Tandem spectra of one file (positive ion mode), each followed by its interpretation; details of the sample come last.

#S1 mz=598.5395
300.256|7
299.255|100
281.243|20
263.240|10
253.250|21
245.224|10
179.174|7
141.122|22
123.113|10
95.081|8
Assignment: Tentative composition C36H72NO5+. A better scan would help confirm this. RT = 687 s

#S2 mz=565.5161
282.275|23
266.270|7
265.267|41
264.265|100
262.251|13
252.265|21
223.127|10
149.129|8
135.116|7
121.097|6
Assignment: Composition C36H69O4+; not identified further. A better scan would help confirm this. Some main peaks are unassigned, so the spectrum may be mixed. RT = 689 s

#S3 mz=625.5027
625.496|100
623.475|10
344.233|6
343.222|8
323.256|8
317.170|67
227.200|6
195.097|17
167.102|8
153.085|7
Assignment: Tentative composition C35H70NaO7+. Another ion of the same compound would help confirm this. Confidence 0.72. RT = 689 s.
Fragment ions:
227.200: C14H27O2+
625.496: C35H70NaO7+ (precursor)

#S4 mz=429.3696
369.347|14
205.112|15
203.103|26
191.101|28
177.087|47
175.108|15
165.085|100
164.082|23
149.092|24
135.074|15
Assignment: Composition C29H49O2+; not identified further. A better scan would help confirm this. Some main peaks are unassigned, so the spectrum may be mixed. RT = 691 s

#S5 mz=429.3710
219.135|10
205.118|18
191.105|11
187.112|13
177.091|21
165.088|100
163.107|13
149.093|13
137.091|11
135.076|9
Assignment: Composition C29H49O2+; not identified further. Some main peaks are unassigned, so the spectrum may be mixed. RT = 692 s

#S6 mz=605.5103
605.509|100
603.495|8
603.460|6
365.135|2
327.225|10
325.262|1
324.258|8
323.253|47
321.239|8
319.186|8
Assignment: Tentative composition C36H70NaO5+. Another ion of the same compound would help confirm this. RT = 693 s

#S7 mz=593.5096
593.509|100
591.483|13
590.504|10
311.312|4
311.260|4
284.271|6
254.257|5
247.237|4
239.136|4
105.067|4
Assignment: Tentative composition C35H70NaO5+. Another ion of the same compound would help confirm this. RT = 694 s

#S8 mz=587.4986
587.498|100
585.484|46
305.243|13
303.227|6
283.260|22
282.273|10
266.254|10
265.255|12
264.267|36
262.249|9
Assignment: Composition C36H68NaO4+; not identified further. A better scan would help confirm this. RT = 695 s

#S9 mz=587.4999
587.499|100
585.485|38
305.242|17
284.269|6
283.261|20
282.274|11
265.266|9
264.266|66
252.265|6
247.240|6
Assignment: Tentative composition C36H68NaO4+. A better scan would help confirm this. RT = 696 s

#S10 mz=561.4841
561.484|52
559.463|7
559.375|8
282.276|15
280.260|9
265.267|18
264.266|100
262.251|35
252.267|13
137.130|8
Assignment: Tentative composition C31H65N2O6+. Another ion of the same compound would help confirm this. RT = 697 s

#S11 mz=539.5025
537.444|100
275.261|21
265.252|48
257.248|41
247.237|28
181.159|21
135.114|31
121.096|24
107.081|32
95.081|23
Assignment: Composition C34H67O4+; not identified further. Some main peaks are unassigned, so the spectrum may be mixed. RT = 699 s

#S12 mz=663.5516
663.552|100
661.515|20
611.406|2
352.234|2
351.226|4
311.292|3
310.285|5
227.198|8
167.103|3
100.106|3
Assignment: Tentative composition C41H75O6+. A better scan would help confirm this. RT = 699 s

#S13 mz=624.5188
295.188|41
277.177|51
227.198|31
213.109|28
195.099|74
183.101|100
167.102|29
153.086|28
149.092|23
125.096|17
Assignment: Tentative composition C37H70NO6+. A better scan would help confirm this. Some main peaks are unassigned, so the spectrum may be mixed. RT = 700 s

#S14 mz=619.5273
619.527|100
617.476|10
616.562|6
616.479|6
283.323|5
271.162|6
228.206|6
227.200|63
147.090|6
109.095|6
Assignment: Tentative composition C39H71O5+. RT = 701 s.
Fragment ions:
227.200: C14H27O2+
619.527: C39H71O5+ (precursor)

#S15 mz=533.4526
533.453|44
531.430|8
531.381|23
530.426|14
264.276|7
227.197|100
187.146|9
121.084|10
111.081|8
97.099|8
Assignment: Small ions: 111.081 C7H11O+. RT = 704 s

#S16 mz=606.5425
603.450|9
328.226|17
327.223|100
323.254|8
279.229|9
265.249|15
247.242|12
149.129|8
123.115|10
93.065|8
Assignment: Tentative composition C38H72NO4+. Some main peaks are unassigned, so the spectrum may be mixed. RT = 705 s

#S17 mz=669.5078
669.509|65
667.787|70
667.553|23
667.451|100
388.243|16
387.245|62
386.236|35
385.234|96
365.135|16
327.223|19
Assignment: Tentative composition C42H69O6+. A better scan would help confirm this. Some main peaks are unassigned, so the spectrum may be mixed. RT = 705 s

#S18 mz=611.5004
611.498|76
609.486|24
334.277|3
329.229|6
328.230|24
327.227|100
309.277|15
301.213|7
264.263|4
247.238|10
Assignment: Ion C38H68NaO4+, likely [M+Na]+ of C38H68O4; structure open. RT = 706 s

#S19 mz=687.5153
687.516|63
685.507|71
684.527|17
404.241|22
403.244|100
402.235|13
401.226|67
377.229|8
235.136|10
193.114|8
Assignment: Tentative composition C40H72NaO7+. Another ion of the same compound would help confirm this. RT = 707 s

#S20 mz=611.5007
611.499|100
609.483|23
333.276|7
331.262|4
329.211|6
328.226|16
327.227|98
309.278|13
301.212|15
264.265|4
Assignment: Ion C38H68NaO4+, likely [M+Na]+ of C38H68O4; structure open. RT = 707 s

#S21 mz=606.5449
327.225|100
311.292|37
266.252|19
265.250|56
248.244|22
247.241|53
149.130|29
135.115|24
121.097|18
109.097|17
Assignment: Ion C38H72NO4+, likely [M+NH4]+ of C38H68O4; structure open. Some main peaks are unassigned, so the spectrum may be mixed. RT = 708 s

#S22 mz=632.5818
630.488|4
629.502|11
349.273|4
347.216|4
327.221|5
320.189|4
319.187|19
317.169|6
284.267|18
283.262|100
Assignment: [M+NH4]+ of C37H74O6; a weak lead is CCCCCCCCCCCCCCCC(=O)OCCOCCOCCOCCOCCCCCCCCCCCCC or something close to it. Likely class: Fatty Acyls. Confidence 0.51. RT = 708 s.
Possible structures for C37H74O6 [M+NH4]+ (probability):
CCCCCCCCCCCCCCCC(=O)OCCOCCOCCOCCOCCCCCCCCCCCCC 39%
something else 61%
Fragment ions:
283.262: C18H35O2+

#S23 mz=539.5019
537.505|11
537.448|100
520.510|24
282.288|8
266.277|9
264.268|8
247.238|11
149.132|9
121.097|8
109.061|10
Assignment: Tentative composition C34H67O4+. Some main peaks are unassigned, so the spectrum may be mixed. RT = 711 s

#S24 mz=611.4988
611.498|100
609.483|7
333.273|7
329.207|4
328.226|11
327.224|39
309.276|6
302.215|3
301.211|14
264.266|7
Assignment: Ion C38H68NaO4+, likely [M+Na]+ of C38H68O4; structure open. RT = 712 s

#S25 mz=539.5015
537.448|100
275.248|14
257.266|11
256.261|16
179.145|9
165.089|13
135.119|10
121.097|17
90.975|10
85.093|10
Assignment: Composition C34H67O4+; not identified further. A better scan would help confirm this. Some main peaks are unassigned, so the spectrum may be mixed. RT = 712 s

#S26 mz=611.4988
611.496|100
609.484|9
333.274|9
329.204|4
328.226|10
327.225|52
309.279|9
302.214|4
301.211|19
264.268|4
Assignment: Ion C38H68NaO4+, likely [M+Na]+ of C38H68O4; structure open. RT = 713 s

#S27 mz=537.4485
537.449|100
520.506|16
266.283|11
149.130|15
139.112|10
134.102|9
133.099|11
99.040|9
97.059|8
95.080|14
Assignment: Tentative composition C31H62NaO5+. Another ion of the same compound would help confirm this. RT = 715 s

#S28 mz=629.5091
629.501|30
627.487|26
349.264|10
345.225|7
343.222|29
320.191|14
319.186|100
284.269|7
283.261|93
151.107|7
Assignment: Tentative composition C38H70NaO5+. Another ion of the same compound would help confirm this. Confidence 0.70. RT = 717 s.
Fragment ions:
283.261: C18H35O2+
319.186: C17H28NaO4+
343.222: C20H32NaO3+

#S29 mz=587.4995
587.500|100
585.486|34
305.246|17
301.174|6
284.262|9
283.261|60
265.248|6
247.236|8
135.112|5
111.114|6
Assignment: Tentative composition C36H68NaO4+. Confidence 0.82. RT = 717 s.
Fragment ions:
283.261: C18H35O2+
587.500: C36H68NaO4+ (precursor)

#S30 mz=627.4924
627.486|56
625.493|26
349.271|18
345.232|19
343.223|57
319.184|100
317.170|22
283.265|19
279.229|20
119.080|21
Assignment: No annotation. RT = 721 s

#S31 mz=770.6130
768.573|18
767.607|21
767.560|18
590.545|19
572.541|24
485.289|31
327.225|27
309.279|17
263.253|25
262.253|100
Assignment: Tentative composition C44H84NO9+. RT = 722 s

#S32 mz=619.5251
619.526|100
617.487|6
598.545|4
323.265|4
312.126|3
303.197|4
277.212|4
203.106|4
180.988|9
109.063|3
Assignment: Tentative composition C39H71O5+. A better scan would help confirm this. RT = 731 s

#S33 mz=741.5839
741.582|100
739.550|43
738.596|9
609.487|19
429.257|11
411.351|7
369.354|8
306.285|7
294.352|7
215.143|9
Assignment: Not annotated. RT = 732 s

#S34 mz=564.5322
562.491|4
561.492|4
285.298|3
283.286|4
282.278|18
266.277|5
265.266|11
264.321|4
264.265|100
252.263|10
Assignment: Tentative composition C36H70NO3+. A better scan would help confirm this. Some main peaks are unassigned, so the spectrum may be mixed. RT = 739 s

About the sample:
Sample origin: Homo sapiens
Acquired on: maXis
Study design: Swab samples from pediatric cystic fibrosis patients were profiled by LC-MS/MS for metabolomics.
Sample: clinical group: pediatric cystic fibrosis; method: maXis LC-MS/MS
Study: Pediatric CF samples
Tags: Cystic fibrosis, pediatric
Accession: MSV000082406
